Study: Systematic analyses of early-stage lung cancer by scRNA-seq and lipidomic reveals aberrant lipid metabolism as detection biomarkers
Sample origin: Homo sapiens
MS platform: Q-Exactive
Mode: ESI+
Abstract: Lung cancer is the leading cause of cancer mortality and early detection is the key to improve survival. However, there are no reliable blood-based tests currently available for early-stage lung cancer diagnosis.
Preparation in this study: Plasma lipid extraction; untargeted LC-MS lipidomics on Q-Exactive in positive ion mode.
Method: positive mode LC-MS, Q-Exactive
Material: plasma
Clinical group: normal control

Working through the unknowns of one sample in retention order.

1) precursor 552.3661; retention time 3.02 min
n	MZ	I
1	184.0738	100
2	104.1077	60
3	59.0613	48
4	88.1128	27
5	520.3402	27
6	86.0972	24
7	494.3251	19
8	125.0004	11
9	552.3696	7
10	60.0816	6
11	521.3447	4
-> Neutral losses: CH4O to 520.3402. Fragment formulas: 520.3402 C26H51NO7P+, 104.1077 C5H14NO+, 88.1128 C5H14N+, 86.0972 C5H12N+. Tentatively the lipid LPC 19:1;O (C27H54NO8P, [M+H]+). (p = 0.82)

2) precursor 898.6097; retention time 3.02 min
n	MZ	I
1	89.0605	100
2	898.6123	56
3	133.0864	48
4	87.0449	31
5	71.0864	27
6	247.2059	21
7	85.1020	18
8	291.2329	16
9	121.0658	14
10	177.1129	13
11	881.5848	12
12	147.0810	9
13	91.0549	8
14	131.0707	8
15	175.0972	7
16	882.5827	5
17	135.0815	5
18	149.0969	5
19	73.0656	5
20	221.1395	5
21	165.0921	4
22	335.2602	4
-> Neutral losses: NH3 to 881.5848. Assigned ions: 133.0864 C6H13O3+, 89.0605 C4H9O2+, 87.0449 C4H7O2+. [M+NH4]+ of C45H84O16; a weak lead is CCCCCCCCCc1ccc(OCCOCCOCCOCCOCCOCCOCCOCCOCCOCCOCCOCCOCCOCCOCCO)cc1 or something close to it. (p = 0.52).
Structure candidates for C45H84O16 [M+NH4]+, most likely first: CCCCCCCCCc1ccc(OCCOCCOCCOCCOCCOCCOCCOCCOCCOCCOCCOCCOCCOCCOCCO)cc1 0.39; CCC(C)CCC(CC)c1ccc(OCCOCCOCCOCCOCCOCCOCCOCCOCCOCCOCCOCCOCCOCCOCCO)cc1 0.04; none of these 0.57

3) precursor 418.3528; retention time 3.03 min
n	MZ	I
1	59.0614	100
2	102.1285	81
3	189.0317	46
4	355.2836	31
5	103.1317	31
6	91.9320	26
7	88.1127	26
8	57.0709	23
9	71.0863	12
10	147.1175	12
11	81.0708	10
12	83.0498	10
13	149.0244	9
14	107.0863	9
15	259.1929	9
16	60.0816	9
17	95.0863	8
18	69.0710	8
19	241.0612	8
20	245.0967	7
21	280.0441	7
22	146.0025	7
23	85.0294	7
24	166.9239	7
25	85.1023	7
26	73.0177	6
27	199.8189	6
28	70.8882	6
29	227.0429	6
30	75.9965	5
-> By mass alone: 102.1285 C6H16N+, 88.1127 C5H14N+, 59.0614 C2H7N2+.

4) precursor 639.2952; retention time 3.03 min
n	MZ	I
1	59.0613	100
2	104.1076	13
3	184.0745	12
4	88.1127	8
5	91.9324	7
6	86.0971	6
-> By mass alone: 104.1076 C5H14NO+, 88.1127 C5H14N+, 59.0613 C2H7N2+.

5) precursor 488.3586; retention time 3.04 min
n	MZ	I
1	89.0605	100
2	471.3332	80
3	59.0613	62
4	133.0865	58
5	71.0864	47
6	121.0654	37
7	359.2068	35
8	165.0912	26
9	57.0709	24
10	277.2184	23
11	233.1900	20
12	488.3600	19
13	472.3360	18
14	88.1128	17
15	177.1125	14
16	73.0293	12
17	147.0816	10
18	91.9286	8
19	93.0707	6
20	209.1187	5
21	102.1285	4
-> Neutral losses: NH3 to 471.3332. Assigned ions: 471.3332 C26H47O7+, 359.2068 C18H31O7+, 121.0654 C8H9O+, 71.0864 C5H11+. Likely CC(C)(C)CC(C)(C)c1ccc(OCCOCCOCCOCCOCCOCCO)cc1 (C26H46O7, [M+NH4]+). Class: Benzene and substituted derivatives. (p = 0.77).
Structure candidates for C26H46O7 [M+NH4]+, most likely first: CC(C)(C)CC(C)(C)c1ccc(OCCOCCOCCOCCOCCOCCO)cc1 0.77; none of these 0.23

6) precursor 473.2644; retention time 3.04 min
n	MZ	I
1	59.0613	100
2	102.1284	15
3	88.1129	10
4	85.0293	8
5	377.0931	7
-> The ion is C22H43NaO7P+. Another ion of the same compound would help confirm this. Much of the strong signal is not assigned to this ion.

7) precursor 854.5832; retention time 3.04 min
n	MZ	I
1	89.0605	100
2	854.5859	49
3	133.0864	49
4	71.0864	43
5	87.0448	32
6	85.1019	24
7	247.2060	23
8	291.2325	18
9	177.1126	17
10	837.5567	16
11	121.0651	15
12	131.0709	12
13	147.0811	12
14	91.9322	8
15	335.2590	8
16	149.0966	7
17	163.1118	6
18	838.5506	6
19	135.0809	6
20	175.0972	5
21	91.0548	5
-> Neutral losses: NH3 to 837.5567. Fragments: 133.0864 C6H13O3+, 89.0605 C4H9O2+. [M+NH4]+ of C43H80O15; a weak lead is CCCCCCCCCc1ccc(OCCOCCOCCOCCOCCOCCOCCOCCOCCOCCOCCOCCOCCOCCO)cc1 or something close to it. (p = 0.52).
Structure candidates for C43H80O15 [M+NH4]+, most likely first: CCCCCCCCCc1ccc(OCCOCCOCCOCCOCCOCCOCCOCCOCCOCCOCCOCCOCCOCCO)cc1 0.33; CCC(C)CCC(CC)c1ccc(OCCOCCOCCOCCOCCOCCOCCOCCOCCOCCOCCOCCOCCOCCO)cc1 0.06; CCCCCCC(C)(C)c1ccc(OCCOCCOCCOCCOCCOCCOCCOCCOCCOCCOCCOCCOCCOCCO)cc1 0.04; none of these 0.57

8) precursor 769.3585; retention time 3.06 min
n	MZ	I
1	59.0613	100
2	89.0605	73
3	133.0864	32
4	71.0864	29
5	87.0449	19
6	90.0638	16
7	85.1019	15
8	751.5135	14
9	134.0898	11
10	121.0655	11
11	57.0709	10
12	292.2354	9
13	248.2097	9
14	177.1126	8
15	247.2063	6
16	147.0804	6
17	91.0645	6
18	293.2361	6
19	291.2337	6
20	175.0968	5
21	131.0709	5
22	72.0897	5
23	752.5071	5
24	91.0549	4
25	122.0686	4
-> By mass alone: 89.0605 C4H9O2+, 71.0864 C5H11+, 59.0613 C2H7N2+. Possible markers: 89.0605 (polyethylene glycol unit).

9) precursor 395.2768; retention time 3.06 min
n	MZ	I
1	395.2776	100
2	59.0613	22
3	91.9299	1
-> The ion is C21H40NaO5+. Another ion of the same compound would help confirm this.

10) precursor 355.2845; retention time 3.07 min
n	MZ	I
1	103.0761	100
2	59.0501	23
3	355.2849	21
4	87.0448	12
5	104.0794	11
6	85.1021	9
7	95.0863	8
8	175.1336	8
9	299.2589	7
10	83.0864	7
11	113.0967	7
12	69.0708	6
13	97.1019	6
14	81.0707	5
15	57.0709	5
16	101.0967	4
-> Best ion formula, uncertain: C21H39O4+. Another ion of the same compound would help confirm this. (p = 0.65)

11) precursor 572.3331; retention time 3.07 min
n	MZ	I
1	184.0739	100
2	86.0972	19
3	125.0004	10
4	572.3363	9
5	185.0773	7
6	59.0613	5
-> Best ion formula, uncertain: C29H51NO8P+. Another ion of the same compound would help confirm this. (p = 0.70)

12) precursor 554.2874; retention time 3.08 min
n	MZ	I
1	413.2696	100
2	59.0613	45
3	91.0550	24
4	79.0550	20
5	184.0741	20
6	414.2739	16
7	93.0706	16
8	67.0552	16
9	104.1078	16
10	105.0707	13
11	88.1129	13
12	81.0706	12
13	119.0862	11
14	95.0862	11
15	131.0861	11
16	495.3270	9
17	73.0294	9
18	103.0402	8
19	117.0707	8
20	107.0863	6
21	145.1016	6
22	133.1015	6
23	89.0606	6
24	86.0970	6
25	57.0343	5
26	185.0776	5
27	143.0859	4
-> Neutral losses: C2H8NO4P to 413.2696. By mass alone: 91.0550 C7H7+, 79.0550 C6H7+, 59.0613 C2H7N2+. Possible markers: 91.0550 (benzyl or tropylium).

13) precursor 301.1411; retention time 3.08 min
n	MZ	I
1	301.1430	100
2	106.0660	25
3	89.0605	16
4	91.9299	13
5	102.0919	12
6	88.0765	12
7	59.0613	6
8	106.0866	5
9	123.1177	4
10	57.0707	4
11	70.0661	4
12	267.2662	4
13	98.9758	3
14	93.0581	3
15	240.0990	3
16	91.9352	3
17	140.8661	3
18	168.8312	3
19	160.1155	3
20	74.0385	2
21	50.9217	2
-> By mass alone: 106.0660 C7H8N+, 89.0605 C4H9O2+, 88.0765 C4H10NO+. Possible markers: 89.0605 (polyethylene glycol unit).

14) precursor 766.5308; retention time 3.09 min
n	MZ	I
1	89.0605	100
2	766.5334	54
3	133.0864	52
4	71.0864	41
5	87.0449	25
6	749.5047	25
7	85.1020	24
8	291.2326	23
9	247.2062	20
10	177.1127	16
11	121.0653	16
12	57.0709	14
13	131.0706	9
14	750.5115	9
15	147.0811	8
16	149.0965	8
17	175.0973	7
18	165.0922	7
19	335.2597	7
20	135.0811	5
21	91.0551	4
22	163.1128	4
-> Neutral losses: NH3 to 749.5047. Fragment formulas: 133.0864 C6H13O3+, 89.0605 C4H9O2+. [M+NH4]+ of C39H72O13; a weak lead is CCCCCCCCCc1ccc(OCCOCCOCCOCCOCCOCCOCCOCCOCCOCCOCCOCCO)cc1 or something close to it. (p = 0.52).
Structure candidates for C39H72O13 [M+NH4]+, most likely first: CCCCCCCCCc1ccc(OCCOCCOCCOCCOCCOCCOCCOCCOCCOCCOCCOCCO)cc1 0.33; CCCCCCC(C)(C)c1ccc(OCCOCCOCCOCCOCCOCCOCCOCCOCCOCCOCCOCCO)cc1 0.04; none of these 0.63

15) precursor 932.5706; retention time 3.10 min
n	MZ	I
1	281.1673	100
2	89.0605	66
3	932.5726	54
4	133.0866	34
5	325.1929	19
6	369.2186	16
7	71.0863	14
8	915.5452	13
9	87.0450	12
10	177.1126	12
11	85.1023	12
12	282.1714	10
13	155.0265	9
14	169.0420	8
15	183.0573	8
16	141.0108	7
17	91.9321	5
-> Neutral losses: NH3 to 915.5452. By mass alone: 89.0605 C4H9O2+, 87.0450 C4H7O2+, 71.0863 C5H11+. Possible markers: 89.0605 (polyethylene glycol unit).

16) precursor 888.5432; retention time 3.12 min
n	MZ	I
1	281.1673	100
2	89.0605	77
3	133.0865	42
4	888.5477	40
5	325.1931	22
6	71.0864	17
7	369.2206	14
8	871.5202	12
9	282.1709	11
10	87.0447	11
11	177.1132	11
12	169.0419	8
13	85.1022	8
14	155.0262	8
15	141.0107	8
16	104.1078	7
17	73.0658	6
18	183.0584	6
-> Neutral losses: NH3 to 871.5202. By mass alone: 89.0605 C4H9O2+, 87.0447 C4H7O2+, 71.0864 C5H11+. Possible markers: 89.0605 (polyethylene glycol unit).
